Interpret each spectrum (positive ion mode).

{"id": "F1", "prec_mz": 355.1132, "charge_state": "1+", "peak_mz": [110.0600, 124.0758, 281.1121, 291.0960, 309.1084, 319.0913, 319.1268, 320.0769, 320.1179, 337.1023, 337.1401, 338.0846, 338.1293, 355.1125], "I": [20.8, 19.5, 27.8, 35.9, 43.7, 47.5, 32.1, 20.1, 33.5, 100.0, 62.2, 31.6, 52.7, 77.5], "ion": ["C6H8NO+", "C7H10NO+", "", "C11H17NO8+•", "C14H17N2O6+ loss of CH2O2", "", "", "C15H14NO7+ loss of H2O + NH3", "", "C15H17N2O7+ loss of H2O", "", "", "", "C15H19N2O8+ precursor"]}
-> C15H19N2O8+; most likely C15H18N2O8 as [M+H]+. No structure assigned. Estimated probability 0.86. RT 85 s.

{"id": "F2", "prec_mz": 280.1294, "charge_state": "1+", "peak_mz": [120.0809, 133.0606, 177.1024, 205.0976, 234.1134, 262.1056, 262.1454], "I": [100.0, 4.0, 7.8, 10.3, 2.1, 4.7, 2.8], "ion": ["C8H10N+", "C4H9N2O3+", "C10H13N2O+", "C11H13N2O2+ loss of C2H5NO2", "", "", ""]}
-> [M+H]+ of C13H17N3O4; probably Phe-Gly-Gly, NC(Cc1ccccc1)C(=O)NCC(=O)NCC(=O)O or a near isomer. Estimated probability 0.73. RT 100 s.
Chance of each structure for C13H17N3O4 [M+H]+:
- Phe-Gly-Gly, NC(Cc1ccccc1)C(=O)NCC(=O)NCC(=O)O 73%
- something else 27%

{"id": "F3", "prec_mz": 264.1596, "charge_state": "1+", "peak_mz": [95.0490, 101.0597, 125.0599, 129.0545, 144.0656, 183.1017, 190.0711, 218.0823, 218.1184, 236.0921, 246.0757, 246.1121, 246.1497, 264.1598], "I": [1.2, 2.1, 1.4, 1.2, 19.1, 1.5, 2.0, 1.4, 2.1, 1.8, 1.5, 4.4, 1.8, 100.0], "ion": ["C6H7O+", "C5H9O2+", "C7H9O2+", "C6H9O3+", "C6H10NO3+", "C10H15O3+ loss of C5H7N", "", "", "C13H16NO2+ loss of C2H6O", "", "", "", "C15H20NO2+ loss of H2O", "C15H22NO3+ precursor"]}
-> Ion formula probably C15H22NO3+. Estimated probability 0.89. RT 80 s.

{"id": "F4", "prec_mz": 353.1345, "charge_state": "1+", "peak_mz": [124.0761, 289.1162, 290.1067, 293.1138, 307.0908, 307.1274, 308.1148, 317.1143, 318.0999, 335.0858, 335.1239, 336.1138, 336.1541, 353.1348], "I": [7.0, 8.7, 9.2, 6.6, 6.8, 11.4, 7.0, 21.2, 8.9, 17.9, 53.8, 21.7, 9.3, 100.0], "ion": ["C7H10NO+", "C12H19NO7+•", "", "C14H17N2O5+ loss of C2H4O2", "", "", "", "C16H17N2O5+ loss of 2 H2O", "", "", "C16H19N2O6+ loss of H2O", "", "", "C16H21N2O7+ precursor"]}
-> Ion formula probably C16H21N2O7+. Estimated probability 0.85. RT 89 s.

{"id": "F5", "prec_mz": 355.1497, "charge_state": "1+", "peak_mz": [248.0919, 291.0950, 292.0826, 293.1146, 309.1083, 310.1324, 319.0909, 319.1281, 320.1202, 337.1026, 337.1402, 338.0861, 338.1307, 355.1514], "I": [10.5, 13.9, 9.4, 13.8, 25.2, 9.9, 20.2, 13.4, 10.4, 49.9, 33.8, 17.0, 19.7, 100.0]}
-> Ion formula probably C16H23N2O7+. Another ion of the same compound would help confirm this. RT 88 s.

{"id": "F6", "prec_mz": 418.1349, "charge_state": "1+", "peak_mz": [101.0598, 111.0442, 129.0549, 147.0653, 183.1013, 201.1121, 319.0818, 337.0924, 347.0770, 355.1039, 365.0877, 383.0518, 383.0988, 401.2166], "I": [25.6, 31.5, 54.2, 43.6, 27.1, 100.0, 35.6, 41.5, 28.2, 21.7, 54.0, 23.3, 51.4, 31.0], "ion": ["C5H9O2+", "C6H7O2+", "C6H9O3+", "C6H11O4+", "C10H15O3+", "C10H17O4+", "C16H15O7+ loss of CH9NO4", "C16H17O8+ loss of CH7NO3", "C17H15O8+ loss of H9NO3", "", "C17H17O9+ loss of 2 H2O + NH3", "", "", ""]}
-> C17H24NO11+; most likely C17H20O11 as [M+NH4]+. No structure assigned. Estimated probability 0.88. RT 71 s.

{"id": "F7", "prec_mz": 325.1398, "charge_state": "1+", "peak_mz": [261.0865, 261.1261, 263.1034, 279.0979, 279.1333, 289.0873, 289.1179, 290.1059, 307.0931, 307.1293, 307.1649, 308.0780, 308.1173, 325.1417], "I": [4.5, 5.7, 6.7, 9.0, 5.6, 9.0, 8.8, 4.7, 21.3, 26.8, 4.4, 4.4, 11.3, 100.0], "ion": ["C13H13N2O4+ loss of C2H8O2", "", "C13H15N2O4+ loss of C2H6O2", "C13H15N2O5+ loss of C2H6O", "C14H19N2O4+ loss of CH2O2", "", "C15H17N2O4+ loss of 2 H2O", "", "", "C15H19N2O5+ loss of H2O", "", "", "", "C15H21N2O6+ precursor"]}
-> C15H21N2O6+; most likely C15H20N2O6 as [M+H]+. No structure assigned. This scan alone may not settle the call. Estimated probability 0.71. RT 72 s.

{"id": "F8", "prec_mz": 365.1345, "charge_state": "1+", "peak_mz": [175.0865, 273.1224, 287.1380, 301.1170, 315.1342, 319.1294, 329.1127, 333.1451, 347.0858, 347.1241, 347.1613, 348.1160, 348.1571, 365.1349], "I": [11.0, 7.3, 6.7, 9.7, 11.9, 16.8, 9.6, 31.5, 8.9, 33.3, 12.3, 10.6, 7.1, 100.0], "ion": ["C10H11N2O+", "", "", "", "", "C16H19N2O5+ loss of CH2O2", "C17H17N2O5+ loss of 2 H2O", "", "", "C17H19N2O6+ loss of H2O", "", "", "", "C17H21N2O7+ precursor"]}
-> Composition C17H21N2O7+; not identified further. This scan alone may not settle the call. Estimated probability 0.98. RT 94 s.

{"id": "F9", "prec_mz": 219.1341, "charge_state": "1+", "peak_mz": [86.0966, 87.0444, 87.0555, 131.0858, 132.1021, 145.1015, 159.0805, 159.1173, 173.0964, 173.1287, 184.1053, 201.0916, 201.1239, 219.1347], "I": [71.4, 4.5, 8.0, 4.4, 100.0, 4.9, 4.8, 3.4, 5.5, 59.8, 4.3, 4.4, 11.9, 17.7], "ion": ["C5H12N+", "C4H7O2+", "C3H7N2O+", "", "C6H14NO2+ loss of C3H5NO2", "", "", "", "", "C8H17N2O2+ loss of CH2O2", "", "", "C9H17N2O3+ loss of H2O", "C9H19N2O4+ precursor"]}
-> Tentatively Serylleucine, CC(C)CC(NC(=O)C(N)CO)C(=O)O or a related isomer (C9H18N2O4, [M+H]+). Estimated probability 0.69. RT 99 s.
Chance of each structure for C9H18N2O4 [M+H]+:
- Serylleucine, CC(C)CC(NC(=O)C(N)CO)C(=O)O 69%
- Ser-Ile, CCC(C)C(NC(=O)C(N)CO)C(=O)O 5%
- something else 26%

{"id": "F10", "prec_mz": 402.1400, "charge_state": "1+", "peak_mz": [81.0337, 100.1121, 191.0914, 257.0804, 303.0873, 321.0980, 331.0817, 339.0709, 339.1094, 349.0546, 349.0933, 367.0594, 367.1043, 385.1165], "I": [33.4, 26.3, 43.8, 23.4, 49.6, 59.8, 34.7, 29.2, 35.3, 32.7, 70.8, 42.7, 100.0, 62.4], "ion": ["C5H5O+", "", "C8H15O5+", "C15H13O4+", "C16H15O6+ loss of CH9NO4", "C16H17O7+ loss of CH7NO3", "C17H15O7+ loss of H9NO3", "C15H15O9+ loss of C2H9NO", "", "", "", "", "", ""]}
-> Composition C17H24NO10+; not identified further. Estimated probability 1.00. RT 73 s.

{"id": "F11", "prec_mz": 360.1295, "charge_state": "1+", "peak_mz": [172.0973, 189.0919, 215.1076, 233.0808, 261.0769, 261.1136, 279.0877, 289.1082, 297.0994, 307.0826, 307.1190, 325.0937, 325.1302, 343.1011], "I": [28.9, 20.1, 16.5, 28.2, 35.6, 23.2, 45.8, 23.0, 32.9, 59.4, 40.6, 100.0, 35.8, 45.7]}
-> Composition C15H22NO9+; not identified further. RT 105 s.

{"id": "F12", "prec_mz": 367.1501, "charge_state": "1+", "peak_mz": [144.0809, 156.0810, 184.0762, 188.0709, 202.0862, 229.0984, 230.0815, 247.1085, 258.1128, 332.1150, 349.1034, 349.1404, 350.1292, 367.1510], "I": [35.5, 26.4, 23.2, 25.1, 32.4, 44.2, 77.7, 45.4, 24.5, 25.1, 35.0, 30.4, 27.8, 100.0], "ion": ["C10H10N+", "C11H10N+", "C12H10NO+", "C11H10NO2+", "C12H12NO2+", "", "C13H12NO3+", "C13H15N2O3+", "C15H16NO3+", "", "", "C17H21N2O6+ loss of H2O", "", "C17H23N2O7+ precursor"]}
-> [M+H]+ of C17H22N2O7; best candidate, uncertain: Tryptophan 2-C-mannoside, NC(Cc1c(C2OC(CO)C(O)C(O)C2O)[nH]c2ccccc12)C(=O)O. Estimated probability 0.59. RT 90 s.
Chance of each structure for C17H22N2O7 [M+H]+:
- Tryptophan 2-C-mannoside, NC(Cc1c(C2OC(CO)C(O)C(O)C2O)[nH]c2ccccc12)C(=O)O 59%
- O=C(O)C1Cc2c([nH]c3ccccc23)C(C(O)C(O)C(O)C(O)CO)N1 10%
- 1-beta-D-Glucopyranosyl-L-tryptophan, NC(Cc1cn(C2OC(CO)C(O)C(O)C2O)c2ccccc12)C(=O)O 6%
- something else 25%

{"id": "F13", "prec_mz": 265.1185, "charge_state": "1+", "peak_mz": [99.0442, 107.0855, 109.0647, 123.0803, 159.1170, 201.1276, 205.1227, 219.1132, 220.0971, 229.0983, 247.1091, 247.1354, 248.0914, 265.1195], "I": [2.5, 3.8, 2.6, 2.6, 2.7, 2.3, 2.7, 4.3, 3.1, 2.6, 15.3, 2.9, 3.8, 100.0], "ion": ["C5H7O2+", "C8H11+", "C7H9O+", "C8H11O+", "C12H15+", "", "", "C12H15N2O2+ loss of CH2O2", "C12H14NO3+ loss of CH3NO", "C13H13N2O2+ loss of 2 H2O", "", "", "C13H14NO4+ loss of NH3", "C13H17N2O4+ precursor"]}
-> Composition C13H17N2O4+; not identified further. Estimated probability 0.97. RT 92 s.

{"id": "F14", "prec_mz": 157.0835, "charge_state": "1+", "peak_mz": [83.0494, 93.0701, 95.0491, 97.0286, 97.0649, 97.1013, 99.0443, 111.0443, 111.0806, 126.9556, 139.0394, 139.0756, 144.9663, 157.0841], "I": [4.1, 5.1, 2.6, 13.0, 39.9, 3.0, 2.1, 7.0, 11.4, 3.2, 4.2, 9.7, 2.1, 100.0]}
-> Ion formula probably C6H14NaO3+. Another ion of the same compound would help confirm this. RT 108 s.

{"id": "F15", "prec_mz": 240.1807, "charge_state": "1+", "peak_mz": [89.0599, 103.0389, 106.0367, 107.0702, 133.0860, 151.0963, 177.1118, 181.0980, 194.0813, 195.1236, 222.0396, 222.0730, 222.1133, 223.1074], "I": [49.5, 7.0, 6.7, 6.6, 30.8, 7.2, 6.7, 9.2, 9.0, 100.0, 6.2, 11.8, 10.3, 9.3], "ion": ["C4H9O2+", "C4H7O3+", "", "C4H11O3+", "", "C6H15O4+ loss of C4H11NO", "C8H17O4+ loss of C2H9NO", "", "", "C8H19O5+ loss of C2H7N", "", "", "", ""]}
-> C10H26NO5+; most likely C10H22O5 as [M+NH4]+. No structure assigned. This scan alone may not settle the call. Estimated probability 0.85. RT 79 s.

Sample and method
Source given for the study: environmental samples
Acquired on: Q Exactive
Study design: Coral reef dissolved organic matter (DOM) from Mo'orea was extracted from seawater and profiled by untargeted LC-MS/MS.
Setting: coral reef, Mo'orea
Material: seawater DOM (PPL extract)
Method: Q Exactive LC-MS/MS, PPL extract
Title: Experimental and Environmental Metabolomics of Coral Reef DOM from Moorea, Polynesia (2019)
